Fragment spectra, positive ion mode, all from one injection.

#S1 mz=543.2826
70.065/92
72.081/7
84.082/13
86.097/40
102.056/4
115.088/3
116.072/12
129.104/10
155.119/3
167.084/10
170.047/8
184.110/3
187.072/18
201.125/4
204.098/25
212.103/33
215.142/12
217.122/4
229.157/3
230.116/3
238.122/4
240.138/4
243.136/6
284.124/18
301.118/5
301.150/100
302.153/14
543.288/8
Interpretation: Likely formula C23H38N6O9 ([M+H]+, ion C23H39N6O9+). Confidence 0.90. It comes off at 62 s.
Peaks:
- 284.124 C12H18N3O5+
- 212.103 C9H14N3O3+
- 204.098 C7H14N3O4+
- 116.072 C5H10NO2+
- 86.097 C5H12N+
- 84.082 C5H10N+
- 72.081 C4H10N+
- 70.065 C4H8N+

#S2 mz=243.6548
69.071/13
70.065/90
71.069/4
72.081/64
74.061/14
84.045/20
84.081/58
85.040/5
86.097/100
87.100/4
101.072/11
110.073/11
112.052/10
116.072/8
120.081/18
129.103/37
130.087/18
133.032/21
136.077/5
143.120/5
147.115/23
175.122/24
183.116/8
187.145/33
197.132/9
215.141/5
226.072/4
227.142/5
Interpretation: Not annotated. It comes off at 66 s.

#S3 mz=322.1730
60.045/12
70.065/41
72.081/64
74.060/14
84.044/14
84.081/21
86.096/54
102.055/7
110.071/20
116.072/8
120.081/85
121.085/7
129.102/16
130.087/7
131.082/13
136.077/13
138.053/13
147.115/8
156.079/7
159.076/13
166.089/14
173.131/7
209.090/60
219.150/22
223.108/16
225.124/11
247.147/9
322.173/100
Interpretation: [M+H]+ of C16H23N3O4; a weak lead is Val-Phe-Gly, CC(C)C(N)C(=O)NC(Cc1ccccc1)C(=O)NCC(=O)O or something close to it. A better scan would help confirm this. Confidence 0.56. It comes off at 88 s.
Peaks:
- 322.173 C16H24N3O4+ (precursor)
- 225.124 C11H17N2O3+ loss of C5H7NO
- 223.108 C11H15N2O3+ loss of C5H9NO
- 219.150 C13H19N2O+
- 159.076 C6H11N2O3+
- 131.082 C5H11N2O2+
- 130.087 C6H12NO2+
- 129.102 C6H13N2O+
- 120.081 C8H10N+
- 116.072 C5H10NO2+
- 110.071 C5H8N3+
- 102.055 C4H8NO2+
- 86.096 C5H12N+
- 84.081 C5H10N+
- 84.044 C4H6NO+
- 74.060 C3H8NO+
- 72.081 C4H10N+
- 70.065 C4H8N+
- 60.045 C2H6NO+
Chance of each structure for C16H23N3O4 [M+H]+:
- Val-Phe-Gly, CC(C)C(N)C(=O)NC(Cc1ccccc1)C(=O)NCC(=O)O 0.56
- none of these 0.44

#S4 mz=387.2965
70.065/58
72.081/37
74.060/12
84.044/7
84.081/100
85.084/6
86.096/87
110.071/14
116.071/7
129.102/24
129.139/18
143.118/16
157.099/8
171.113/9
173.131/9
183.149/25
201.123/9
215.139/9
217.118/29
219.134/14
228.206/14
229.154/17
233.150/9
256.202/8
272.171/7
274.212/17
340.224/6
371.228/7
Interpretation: Low-mass fragments fit 129.139 C7H17N2+, 116.071 C5H10NO2+, 86.096 C5H12N+, 84.081 C5H10N+, 84.044 C4H6NO+, 74.060 C3H8NO+, 72.081 C4H10N+, 70.065 C4H8N+. Often a marker: 86.096 (leucine or isoleucine immonium), 84.081 (lysine or pipecolate immonium), 70.065 (proline immonium); isomers are possible. Ranked ion formulas (unconfirmed): C19H39N4O4+ 0.21. It comes off at 97 s.

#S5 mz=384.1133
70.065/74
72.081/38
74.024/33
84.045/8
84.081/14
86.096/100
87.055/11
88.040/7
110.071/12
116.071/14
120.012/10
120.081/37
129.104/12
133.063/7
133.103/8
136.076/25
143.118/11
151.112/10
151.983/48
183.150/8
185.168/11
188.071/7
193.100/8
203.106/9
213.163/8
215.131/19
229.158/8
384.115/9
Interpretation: Low-mass fragments fit 120.081 C8H10N+, 116.071 C5H10NO2+, 88.040 C3H6NO2+, 87.055 C3H7N2O+, 86.096 C5H12N+, 84.081 C5H10N+, 84.045 C4H6NO+, 74.024 C2H4NO2+, 72.081 C4H10N+, 70.065 C4H8N+. Often a marker: 120.081 (phenylalanine immonium), 86.096 (leucine or isoleucine immonium), 70.065 (proline immonium); isomers are possible. It comes off at 143 s.

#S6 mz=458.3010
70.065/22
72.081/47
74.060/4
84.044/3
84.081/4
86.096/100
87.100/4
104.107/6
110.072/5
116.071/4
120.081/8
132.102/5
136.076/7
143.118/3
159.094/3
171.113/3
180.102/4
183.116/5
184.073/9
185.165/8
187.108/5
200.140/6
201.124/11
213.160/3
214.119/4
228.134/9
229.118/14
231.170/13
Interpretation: Ion formula probably C21H40N5O6+. Confidence 0.86. It comes off at 150 s.
Peaks:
- 231.170 C11H23N2O3+
- 229.118 C10H17N2O4+
- 228.134 C10H18N3O3+
- 201.124 C9H17N2O3+
- 200.140 C9H18N3O2+
- 187.108 C8H15N2O3+
- 185.165 C10H21N2O+
- 183.116 C14H15+
- 180.102 C10H14NO2+
- 136.076 C8H10NO+
- 132.102 C6H14NO2+
- 120.081 C8H10N+
- 110.072 C5H8N3+
- 104.107 C5H14NO+
- 86.096 C5H12N+
- 84.081 C5H10N+
- 72.081 C4H10N+
- 70.065 C4H8N+

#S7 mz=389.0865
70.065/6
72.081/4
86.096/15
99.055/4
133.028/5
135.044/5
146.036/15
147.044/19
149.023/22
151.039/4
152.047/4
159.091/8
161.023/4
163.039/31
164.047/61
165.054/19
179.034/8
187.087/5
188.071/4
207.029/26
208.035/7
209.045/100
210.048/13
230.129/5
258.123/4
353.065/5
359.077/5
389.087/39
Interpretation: Low-mass fragments fit 159.091 C10H11N2+, 86.096 C5H12N+, 70.065 C4H8N+. Often a marker: 86.096 (leucine or isoleucine immonium); isomers are possible. It comes off at 166 s.

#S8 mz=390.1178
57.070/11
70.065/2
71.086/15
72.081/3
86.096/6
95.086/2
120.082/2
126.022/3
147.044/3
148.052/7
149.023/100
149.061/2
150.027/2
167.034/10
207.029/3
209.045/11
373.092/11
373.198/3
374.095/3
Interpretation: Ion formula probably C19H20NO8+. Confidence 0.83. It comes off at 189 s.
Peaks:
- 373.092 C19H17O8+ loss of NH3
- 209.045 C10H9O5+
- 167.034 C8H7O4+
- 149.023 C8H5O3+
- 86.096 C5H12N+
- 71.086 C5H11+
- 57.070 C4H9+

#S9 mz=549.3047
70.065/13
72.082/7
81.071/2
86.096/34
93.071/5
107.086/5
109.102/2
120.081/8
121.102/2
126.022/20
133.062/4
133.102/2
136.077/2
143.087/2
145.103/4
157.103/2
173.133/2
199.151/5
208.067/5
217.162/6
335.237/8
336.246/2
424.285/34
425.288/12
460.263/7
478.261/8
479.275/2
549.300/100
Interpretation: Low-mass fragments fit 173.133 C13H17+, 157.103 C12H13+, 136.077 C8H10NO+, 133.102 C10H13+, 121.102 C9H13+, 120.081 C8H10N+, 109.102 C8H13+, 107.086 C8H11+, 93.071 C7H9+, 86.096 C5H12N+, 81.071 C6H9+, 72.082 C4H10N+, 70.065 C4H8N+. Often a marker: 120.081 (phenylalanine immonium), 86.096 (leucine or isoleucine immonium), 70.065 (proline immonium); isomers are possible. It comes off at 191 s.

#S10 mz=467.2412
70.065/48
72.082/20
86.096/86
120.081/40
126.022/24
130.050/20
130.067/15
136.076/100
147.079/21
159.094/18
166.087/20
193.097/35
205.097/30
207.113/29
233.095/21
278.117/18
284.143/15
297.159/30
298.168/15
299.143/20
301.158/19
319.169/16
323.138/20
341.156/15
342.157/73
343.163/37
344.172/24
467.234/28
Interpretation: Low-mass fragments fit 130.050 C5H8NO3+, 120.081 C8H10N+, 86.096 C5H12N+, 72.082 C4H10N+, 70.065 C4H8N+. Often a marker: 120.081 (phenylalanine immonium), 70.065 (proline immonium); isomers are possible. It comes off at 193 s.

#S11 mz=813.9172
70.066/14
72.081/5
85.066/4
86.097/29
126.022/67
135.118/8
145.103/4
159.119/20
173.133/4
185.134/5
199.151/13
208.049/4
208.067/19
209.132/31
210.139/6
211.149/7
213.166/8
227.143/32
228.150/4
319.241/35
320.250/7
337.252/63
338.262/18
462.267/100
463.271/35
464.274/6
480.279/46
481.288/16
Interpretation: Low-mass fragments fit 86.097 C5H12N+, 70.066 C4H8N+. Often a marker: 86.097 (leucine or isoleucine immonium); isomers are possible. It comes off at 218 s.

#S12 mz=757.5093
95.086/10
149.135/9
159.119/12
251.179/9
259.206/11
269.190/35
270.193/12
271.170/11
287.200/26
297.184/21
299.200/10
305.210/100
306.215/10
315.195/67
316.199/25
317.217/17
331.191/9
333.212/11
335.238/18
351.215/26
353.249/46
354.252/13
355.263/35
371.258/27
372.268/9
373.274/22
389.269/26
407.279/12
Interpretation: Low-mass fragments fit 95.086 C7H11+. It comes off at 245 s.

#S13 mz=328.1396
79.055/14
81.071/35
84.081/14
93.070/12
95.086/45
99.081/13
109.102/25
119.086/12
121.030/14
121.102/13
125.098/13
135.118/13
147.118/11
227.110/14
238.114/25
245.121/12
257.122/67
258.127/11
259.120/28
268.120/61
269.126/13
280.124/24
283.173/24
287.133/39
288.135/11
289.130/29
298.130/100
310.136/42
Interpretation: Neutral losses: CH2O to 298.130, C2H4O2 to 268.120. Low-mass fragments fit 121.102 C9H13+, 119.086 C9H11+, 109.102 C8H13+, 99.081 C6H11O+, 95.086 C7H11+, 93.070 C7H9+, 84.081 C5H10N+, 81.071 C6H9+, 79.055 C6H7+. It comes off at 259 s.

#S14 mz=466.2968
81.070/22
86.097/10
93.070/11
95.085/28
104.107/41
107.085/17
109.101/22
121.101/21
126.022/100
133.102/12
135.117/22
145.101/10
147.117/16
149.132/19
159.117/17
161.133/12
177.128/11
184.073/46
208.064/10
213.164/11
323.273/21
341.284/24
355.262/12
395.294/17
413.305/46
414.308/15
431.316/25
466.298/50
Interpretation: Low-mass fragments fit 161.133 C12H17+, 159.117 C12H15+, 149.132 C11H17+, 147.117 C11H15+, 145.101 C11H13+, 135.117 C10H15+, 133.102 C10H13+, 121.101 C9H13+, 109.101 C8H13+, 107.085 C8H11+, 104.107 C5H14NO+, 95.085 C7H11+, 93.070 C7H9+, 86.097 C5H12N+, 81.070 C6H9+. Often a marker: 104.107 (choline); isomers are possible. It comes off at 282 s.

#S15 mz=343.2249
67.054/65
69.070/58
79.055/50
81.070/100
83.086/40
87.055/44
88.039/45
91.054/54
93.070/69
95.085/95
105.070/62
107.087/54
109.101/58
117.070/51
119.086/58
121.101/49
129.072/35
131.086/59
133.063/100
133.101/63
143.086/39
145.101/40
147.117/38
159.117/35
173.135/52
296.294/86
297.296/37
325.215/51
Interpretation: Neutral losses: H2O to 325.215. Low-mass fragments fit 159.117 C12H15+, 147.117 C11H15+, 145.101 C11H13+, 143.086 C11H11+, 133.101 C10H13+, 131.086 C10H11+, 121.101 C9H13+, 119.086 C9H11+, 117.070 C9H9+, 109.101 C8H13+, 107.087 C8H11+, 105.070 C8H9+, 95.085 C7H11+, 93.070 C7H9+, 91.054 C7H7+, 88.039 C3H6NO2+, 87.055 C3H7N2O+, 83.086 C6H11+, 81.070 C6H9+, 79.055 C6H7+, 69.070 C5H9+, 67.054 C5H7+. Often a marker: 91.054 (benzyl or tropylium); isomers are possible. It comes off at 307 s.

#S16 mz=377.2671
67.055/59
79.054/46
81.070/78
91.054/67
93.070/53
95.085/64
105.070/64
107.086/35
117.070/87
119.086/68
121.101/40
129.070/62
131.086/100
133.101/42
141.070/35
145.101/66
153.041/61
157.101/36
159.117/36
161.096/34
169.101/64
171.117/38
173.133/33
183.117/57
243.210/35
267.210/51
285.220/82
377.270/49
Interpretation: Probably MG 20:5, C23H36O4, as [M+H]+. Confidence 0.77. It comes off at 309 s.
Peaks:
- 377.270 C23H37O4+ (precursor)
- 285.220 C20H29O+ loss of C3H8O3
- 267.210 C20H27+
- 243.210 C18H27+
- 183.117 C14H15+
- 173.133 C13H17+
- 171.117 C13H15+
- 169.101 C13H13+
- 161.096 C11H13O+
- 159.117 C12H15+
- 157.101 C12H13+
- 145.101 C11H13+
- 141.070 C11H9+
- 133.101 C10H13+
- 131.086 C10H11+
- 129.070 C10H9+
- 121.101 C9H13+
- 119.086 C9H11+
- 117.070 C9H9+
- 107.086 C8H11+
- 105.070 C8H9+
- 95.085 C7H11+
- 93.070 C7H9+
- 91.054 C7H7+
- 81.070 C6H9+
- 79.054 C6H7+
- 67.055 C5H7+

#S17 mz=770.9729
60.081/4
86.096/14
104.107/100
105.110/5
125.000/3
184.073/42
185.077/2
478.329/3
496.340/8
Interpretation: Low-mass fragments fit 104.107 C5H14NO+, 86.096 C5H12N+. Often a marker: 104.107 (choline); isomers are possible. It comes off at 312 s.

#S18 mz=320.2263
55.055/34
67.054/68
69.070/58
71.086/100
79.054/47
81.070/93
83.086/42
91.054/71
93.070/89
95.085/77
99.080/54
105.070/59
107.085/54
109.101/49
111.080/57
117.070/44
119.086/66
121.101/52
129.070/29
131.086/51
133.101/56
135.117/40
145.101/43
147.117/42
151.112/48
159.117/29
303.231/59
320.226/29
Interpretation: Low-mass fragments fit 119.086 C9H11+, 117.070 C9H9+, 109.101 C8H13+, 107.085 C8H11+, 105.070 C8H9+, 95.085 C7H11+, 93.070 C7H9+, 91.054 C7H7+, 83.086 C6H11+, 81.070 C6H9+, 79.054 C6H7+, 71.086 C5H11+, 69.070 C5H9+, 67.054 C5H7+, 55.055 C4H7+. Often a marker: 91.054 (benzyl or tropylium); isomers are possible. Ranked ion formulas (unconfirmed): C16H34NO3S+ 0.20. It comes off at 321 s.

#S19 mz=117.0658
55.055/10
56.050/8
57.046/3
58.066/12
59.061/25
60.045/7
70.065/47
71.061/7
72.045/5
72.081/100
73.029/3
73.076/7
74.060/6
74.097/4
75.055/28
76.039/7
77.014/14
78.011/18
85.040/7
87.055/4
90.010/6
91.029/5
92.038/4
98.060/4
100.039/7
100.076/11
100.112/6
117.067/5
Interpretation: Likely formula C4H8N2O2 ([M+H]+, ion C4H9N2O2+). Much of the strong signal is not assigned to this ion. It comes off at 358 s.

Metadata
Sample origin: Mus musculus
Acquired on: Q-Exactive
Preparation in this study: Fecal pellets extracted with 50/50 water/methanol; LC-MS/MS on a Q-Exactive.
Sample metadata: time: collection 12; setting: In chamber; genotype: LDLR knockout; dose: 8 weeks; cage: 1; material: feces; treatment: intermittent hypoxia (IHH); medium: high-fat diet; latitude and longitude as deposited: 32.84 N, 117.26 W; extract: 50/50 water/methanol
Data set: Mouse Fecal Metabolites
